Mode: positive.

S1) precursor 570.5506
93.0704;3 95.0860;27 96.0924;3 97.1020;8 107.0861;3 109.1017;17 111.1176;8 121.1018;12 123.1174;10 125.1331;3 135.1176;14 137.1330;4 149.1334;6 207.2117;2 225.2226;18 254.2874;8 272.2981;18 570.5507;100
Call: Ion formula probably C35H72NO4+. This scan alone may not settle the call. Elutes at 983 s.
Peak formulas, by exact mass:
m/z 570.5507 precursor
m/z 225.2226 C15H29O+
m/z 207.2117 C15H27+
m/z 149.1334 C11H17+
m/z 137.1330 C10H17+
m/z 135.1176 C10H15+
m/z 125.1331 C9H17+
m/z 123.1174 C9H15+
m/z 121.1018 C9H13+
m/z 111.1176 C8H15+
m/z 109.1017 C8H13+
m/z 107.0861 C8H11+
m/z 97.1020 C7H13+
m/z 95.0860 C7H11+
m/z 93.0704 C7H9+

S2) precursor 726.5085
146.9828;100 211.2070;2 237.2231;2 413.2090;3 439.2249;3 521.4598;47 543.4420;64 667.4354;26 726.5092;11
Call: Likely formula C38H74NO8P ([M+Na]+, ion C38H74NNaO8P+). Likely class: Glycerophospholipids. Elutes at 984 s.
Peak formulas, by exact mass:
m/z 726.5092 precursor
m/z 667.4354 C35H65NaO8P+ (loss of C3H9N)
m/z 521.4598 C33H61O4+
m/z 146.9828 C2H5NaO4P+

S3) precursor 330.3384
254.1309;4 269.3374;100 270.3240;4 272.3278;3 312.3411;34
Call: Ion formula C20H44NO2+; adduct and structure open. Much of the strong signal is not assigned to this ion. Elutes at 987 s.

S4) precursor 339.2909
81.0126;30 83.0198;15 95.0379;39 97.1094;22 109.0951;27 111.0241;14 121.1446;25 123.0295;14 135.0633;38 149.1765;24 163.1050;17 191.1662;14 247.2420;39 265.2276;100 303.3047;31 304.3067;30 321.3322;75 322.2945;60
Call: Ion formula C21H39O3+; adduct and structure open. This scan alone may not settle the call. Much of the strong signal is not assigned to this ion. Elutes at 983 s.

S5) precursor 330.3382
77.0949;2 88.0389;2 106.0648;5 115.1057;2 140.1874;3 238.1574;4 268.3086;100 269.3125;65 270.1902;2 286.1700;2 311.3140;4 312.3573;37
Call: Ion formula probably C20H44NO2+. This scan alone may not settle the call. Much of the strong signal is not assigned to this ion. Elutes at 978 s.

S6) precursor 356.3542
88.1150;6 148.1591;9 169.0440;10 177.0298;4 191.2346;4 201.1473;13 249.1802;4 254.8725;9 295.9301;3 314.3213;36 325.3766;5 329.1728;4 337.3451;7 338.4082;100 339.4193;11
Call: Ion formula C22H46NO2+; adduct and structure open. Much of the strong signal is not assigned to this ion. Elutes at 986 s.

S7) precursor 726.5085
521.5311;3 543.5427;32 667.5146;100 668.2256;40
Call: Ion formula probably C38H74NNaO8P+. This scan alone may not settle the call. Elutes at 984 s.

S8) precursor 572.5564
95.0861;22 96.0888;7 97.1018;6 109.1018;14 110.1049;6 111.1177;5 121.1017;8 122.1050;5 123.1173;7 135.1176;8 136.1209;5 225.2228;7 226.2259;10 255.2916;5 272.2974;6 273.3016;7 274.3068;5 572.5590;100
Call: Fragments with one fitting formula: 135.1176 C10H15+, 123.1173 C9H15+, 121.1017 C9H13+, 111.1177 C8H15+, 109.1018 C8H13+, 97.1018 C7H13+, 95.0861 C7H11+. Elutes at 979 s.

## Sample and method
Source: Homo sapiens
Acquired on: LTQ Orbitrap Velos
Preparation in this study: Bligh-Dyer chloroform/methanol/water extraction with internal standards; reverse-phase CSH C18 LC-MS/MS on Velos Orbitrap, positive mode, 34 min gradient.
Sample: material: cells; strain: HEK293T; time: 48 h
Project: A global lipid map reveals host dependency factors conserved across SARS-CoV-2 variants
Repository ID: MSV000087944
